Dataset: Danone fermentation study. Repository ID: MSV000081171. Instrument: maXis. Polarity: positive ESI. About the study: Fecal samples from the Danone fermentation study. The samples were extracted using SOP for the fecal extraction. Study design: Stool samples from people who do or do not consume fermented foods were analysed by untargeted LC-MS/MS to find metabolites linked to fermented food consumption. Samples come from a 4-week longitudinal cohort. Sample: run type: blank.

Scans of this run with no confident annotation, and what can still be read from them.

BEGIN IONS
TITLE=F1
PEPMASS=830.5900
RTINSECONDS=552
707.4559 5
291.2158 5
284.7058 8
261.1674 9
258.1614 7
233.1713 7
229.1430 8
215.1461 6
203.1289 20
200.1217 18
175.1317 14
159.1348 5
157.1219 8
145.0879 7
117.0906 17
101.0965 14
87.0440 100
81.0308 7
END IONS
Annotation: Low-mass fragments fit 101.0965 C6H13O+, 87.0440 C4H7O2+. No formula scored well. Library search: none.

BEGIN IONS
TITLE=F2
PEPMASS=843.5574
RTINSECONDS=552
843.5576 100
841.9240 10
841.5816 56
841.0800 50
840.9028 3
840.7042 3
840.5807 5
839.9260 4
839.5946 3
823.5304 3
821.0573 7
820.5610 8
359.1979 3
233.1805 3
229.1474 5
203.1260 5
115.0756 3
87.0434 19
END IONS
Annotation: Low-mass fragments fit 115.0756 C6H11O2+, 87.0434 C4H7O2+. No formula scored well. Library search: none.

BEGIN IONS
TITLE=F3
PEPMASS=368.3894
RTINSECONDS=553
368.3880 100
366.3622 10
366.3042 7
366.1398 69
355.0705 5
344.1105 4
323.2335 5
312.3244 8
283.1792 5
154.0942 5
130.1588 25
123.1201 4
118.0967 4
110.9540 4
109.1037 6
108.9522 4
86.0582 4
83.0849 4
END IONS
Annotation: Low-mass fragments fit 130.1588 C8H20N+, 118.0967 C4H12N3O+, 83.0849 C6H11+. No formula scored well. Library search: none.

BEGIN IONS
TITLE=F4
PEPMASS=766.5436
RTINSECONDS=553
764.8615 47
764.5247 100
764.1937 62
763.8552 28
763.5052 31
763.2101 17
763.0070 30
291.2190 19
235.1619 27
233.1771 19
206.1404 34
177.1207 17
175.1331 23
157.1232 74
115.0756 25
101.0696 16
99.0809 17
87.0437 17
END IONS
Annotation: Low-mass fragments fit 115.0756 C6H11O2+, 99.0809 C6H11O+, 87.0437 C4H7O2+. No formula scored well. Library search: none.

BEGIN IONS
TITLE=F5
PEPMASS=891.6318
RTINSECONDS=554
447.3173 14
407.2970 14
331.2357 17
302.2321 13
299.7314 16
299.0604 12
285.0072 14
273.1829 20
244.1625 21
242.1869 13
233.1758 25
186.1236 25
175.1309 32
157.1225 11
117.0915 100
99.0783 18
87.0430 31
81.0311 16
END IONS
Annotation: Low-mass fragments fit 157.1225 C9H17O2+, 117.0915 C6H13O2+, 87.0430 C4H7O2+. No formula scored well. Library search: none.

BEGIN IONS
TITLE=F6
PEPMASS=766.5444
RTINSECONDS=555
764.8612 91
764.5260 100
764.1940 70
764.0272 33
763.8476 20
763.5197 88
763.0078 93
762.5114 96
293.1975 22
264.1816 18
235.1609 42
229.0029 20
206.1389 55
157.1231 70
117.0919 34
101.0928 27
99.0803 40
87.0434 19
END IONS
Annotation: Low-mass fragments fit 87.0434 C4H7O2+. No formula scored well. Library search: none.

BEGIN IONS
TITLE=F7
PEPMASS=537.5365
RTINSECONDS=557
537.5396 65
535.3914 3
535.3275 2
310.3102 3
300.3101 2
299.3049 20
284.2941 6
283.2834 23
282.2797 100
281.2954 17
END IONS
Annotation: Ranked ion formulas (unconfirmed): C34H69N2O2+, score 0.42. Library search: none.

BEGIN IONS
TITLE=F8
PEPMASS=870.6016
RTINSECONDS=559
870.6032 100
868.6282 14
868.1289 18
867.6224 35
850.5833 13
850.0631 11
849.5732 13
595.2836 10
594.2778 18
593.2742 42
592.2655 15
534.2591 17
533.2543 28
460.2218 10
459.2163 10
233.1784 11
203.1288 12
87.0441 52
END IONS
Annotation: Low-mass fragments fit 87.0441 C4H7O2+. No formula scored well. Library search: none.

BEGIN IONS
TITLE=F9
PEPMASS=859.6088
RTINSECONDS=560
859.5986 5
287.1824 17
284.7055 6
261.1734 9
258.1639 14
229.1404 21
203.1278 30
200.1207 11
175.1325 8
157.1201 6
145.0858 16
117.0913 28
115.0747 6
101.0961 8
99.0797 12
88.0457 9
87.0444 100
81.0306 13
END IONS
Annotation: Low-mass fragments fit 145.0858 C7H13O3+, 117.0913 C6H13O2+, 101.0961 C6H13O+, 87.0444 C4H7O2+. No formula scored well. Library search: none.

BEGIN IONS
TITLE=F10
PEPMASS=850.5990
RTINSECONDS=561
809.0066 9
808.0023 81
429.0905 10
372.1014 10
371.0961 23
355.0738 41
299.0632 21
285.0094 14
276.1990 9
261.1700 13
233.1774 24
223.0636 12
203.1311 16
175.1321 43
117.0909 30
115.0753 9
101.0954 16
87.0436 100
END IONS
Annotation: Low-mass fragments fit 117.0909 C6H13O2+, 115.0753 C6H11O2+, 87.0436 C4H7O2+. No formula scored well. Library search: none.

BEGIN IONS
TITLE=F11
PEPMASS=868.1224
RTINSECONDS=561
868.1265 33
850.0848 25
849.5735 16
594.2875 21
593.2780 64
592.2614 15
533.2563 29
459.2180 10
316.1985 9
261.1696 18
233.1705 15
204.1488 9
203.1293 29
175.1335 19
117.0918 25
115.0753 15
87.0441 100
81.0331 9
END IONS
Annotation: Low-mass fragments fit 117.0918 C6H13O2+, 115.0753 C6H11O2+, 87.0441 C4H7O2+. No formula scored well. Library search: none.

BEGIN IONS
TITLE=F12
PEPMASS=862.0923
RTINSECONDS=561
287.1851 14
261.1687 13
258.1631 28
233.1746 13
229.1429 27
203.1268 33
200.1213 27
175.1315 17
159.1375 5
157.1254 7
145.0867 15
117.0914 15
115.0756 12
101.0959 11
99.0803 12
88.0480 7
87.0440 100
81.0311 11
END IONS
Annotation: Low-mass fragments fit 117.0914 C6H13O2+, 115.0756 C6H11O2+, 87.0440 C4H7O2+. No formula scored well. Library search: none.

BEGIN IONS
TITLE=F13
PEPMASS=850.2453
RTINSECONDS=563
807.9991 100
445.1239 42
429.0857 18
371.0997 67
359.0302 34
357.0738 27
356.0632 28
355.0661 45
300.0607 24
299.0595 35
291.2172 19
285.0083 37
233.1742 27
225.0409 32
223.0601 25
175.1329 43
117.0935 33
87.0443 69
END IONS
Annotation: Reads as siloxane background ion. This scan alone may not settle the call.

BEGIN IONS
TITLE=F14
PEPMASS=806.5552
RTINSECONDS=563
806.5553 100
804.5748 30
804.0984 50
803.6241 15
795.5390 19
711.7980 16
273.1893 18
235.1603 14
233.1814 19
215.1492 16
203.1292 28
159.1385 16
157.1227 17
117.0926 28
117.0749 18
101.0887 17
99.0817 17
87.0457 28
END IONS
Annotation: Low-mass fragments fit 159.1385 C9H19O2+, 157.1227 C9H17O2+. No formula scored well. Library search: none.

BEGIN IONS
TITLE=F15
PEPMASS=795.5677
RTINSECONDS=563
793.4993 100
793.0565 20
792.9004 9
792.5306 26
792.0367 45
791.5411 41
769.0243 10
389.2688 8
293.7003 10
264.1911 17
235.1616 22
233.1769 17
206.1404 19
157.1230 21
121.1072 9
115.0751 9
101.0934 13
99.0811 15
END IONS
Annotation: Low-mass fragments fit 157.1230 C9H17O2+, 99.0811 C6H11O+. No formula scored well. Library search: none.

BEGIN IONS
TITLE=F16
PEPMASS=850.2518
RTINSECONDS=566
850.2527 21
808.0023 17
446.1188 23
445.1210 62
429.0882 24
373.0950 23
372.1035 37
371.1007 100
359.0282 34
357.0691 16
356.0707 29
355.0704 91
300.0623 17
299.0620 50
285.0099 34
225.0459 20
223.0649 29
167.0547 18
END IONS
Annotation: Reads as siloxane background ion.

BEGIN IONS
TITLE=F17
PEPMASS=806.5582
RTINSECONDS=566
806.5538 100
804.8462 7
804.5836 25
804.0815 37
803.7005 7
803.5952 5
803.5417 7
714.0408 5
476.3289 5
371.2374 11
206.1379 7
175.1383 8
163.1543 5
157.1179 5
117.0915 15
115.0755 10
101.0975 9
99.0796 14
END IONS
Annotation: Low-mass fragments fit 163.1543 C6H19N4O+, 117.0915 C6H13O2+, 115.0755 C6H11O2+. No formula scored well. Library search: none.

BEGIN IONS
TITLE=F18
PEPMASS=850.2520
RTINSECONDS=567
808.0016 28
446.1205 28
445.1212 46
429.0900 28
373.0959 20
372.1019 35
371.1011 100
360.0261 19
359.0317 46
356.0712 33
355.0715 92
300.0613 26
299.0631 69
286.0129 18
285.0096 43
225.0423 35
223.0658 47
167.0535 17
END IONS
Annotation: Reads as siloxane background ion.

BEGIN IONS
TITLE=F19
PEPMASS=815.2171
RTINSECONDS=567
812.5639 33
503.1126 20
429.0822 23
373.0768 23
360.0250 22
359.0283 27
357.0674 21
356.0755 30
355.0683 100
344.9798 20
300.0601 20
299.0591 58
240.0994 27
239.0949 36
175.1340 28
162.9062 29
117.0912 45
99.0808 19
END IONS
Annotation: Reads as siloxane background ion. This scan alone may not settle the call.

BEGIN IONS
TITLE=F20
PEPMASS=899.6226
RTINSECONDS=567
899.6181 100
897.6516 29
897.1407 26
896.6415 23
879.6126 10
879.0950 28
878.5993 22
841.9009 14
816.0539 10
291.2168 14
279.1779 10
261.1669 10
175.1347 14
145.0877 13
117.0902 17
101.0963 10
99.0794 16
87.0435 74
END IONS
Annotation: Neutral losses: HF to 879.6126. Low-mass fragments fit 101.0963 C6H13O+, 87.0435 C4H7O2+. No formula scored well. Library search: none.

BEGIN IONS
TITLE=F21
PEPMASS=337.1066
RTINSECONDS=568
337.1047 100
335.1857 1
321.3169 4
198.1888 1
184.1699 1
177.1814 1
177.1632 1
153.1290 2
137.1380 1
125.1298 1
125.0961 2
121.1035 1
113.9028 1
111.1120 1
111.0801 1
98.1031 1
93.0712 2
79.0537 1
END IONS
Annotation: Low-mass fragments fit 125.0961 C8H13O+, 79.0537 C6H7+. No formula scored well. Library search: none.

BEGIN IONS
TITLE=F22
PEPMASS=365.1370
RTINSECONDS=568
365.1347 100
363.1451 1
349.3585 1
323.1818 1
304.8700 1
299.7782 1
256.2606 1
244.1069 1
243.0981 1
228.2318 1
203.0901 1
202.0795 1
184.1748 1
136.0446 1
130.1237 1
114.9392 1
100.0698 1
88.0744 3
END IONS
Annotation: Best ion formula, uncertain: C20H22NaO5+. This scan alone may not settle the call.

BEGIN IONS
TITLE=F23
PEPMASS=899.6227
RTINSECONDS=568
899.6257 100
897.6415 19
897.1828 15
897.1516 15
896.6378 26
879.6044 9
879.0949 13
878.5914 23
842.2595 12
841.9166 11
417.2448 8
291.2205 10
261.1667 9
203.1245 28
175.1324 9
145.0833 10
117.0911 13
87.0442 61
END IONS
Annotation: Low-mass fragments fit 117.0911 C6H13O2+, 87.0442 C4H7O2+. No formula scored well. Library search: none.

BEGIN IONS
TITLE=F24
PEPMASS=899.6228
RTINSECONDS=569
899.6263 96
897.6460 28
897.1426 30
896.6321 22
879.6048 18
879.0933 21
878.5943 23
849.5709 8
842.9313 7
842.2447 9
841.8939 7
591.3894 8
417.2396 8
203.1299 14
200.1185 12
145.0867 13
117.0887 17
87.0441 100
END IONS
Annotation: Low-mass fragments fit 87.0441 C4H7O2+. No formula scored well. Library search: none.

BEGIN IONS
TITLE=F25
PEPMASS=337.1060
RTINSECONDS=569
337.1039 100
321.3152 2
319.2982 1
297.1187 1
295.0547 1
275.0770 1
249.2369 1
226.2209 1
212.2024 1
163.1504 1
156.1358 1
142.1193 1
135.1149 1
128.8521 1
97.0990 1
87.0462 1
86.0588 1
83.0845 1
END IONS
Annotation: Low-mass fragments fit 83.0845 C6H11+. No formula scored well. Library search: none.
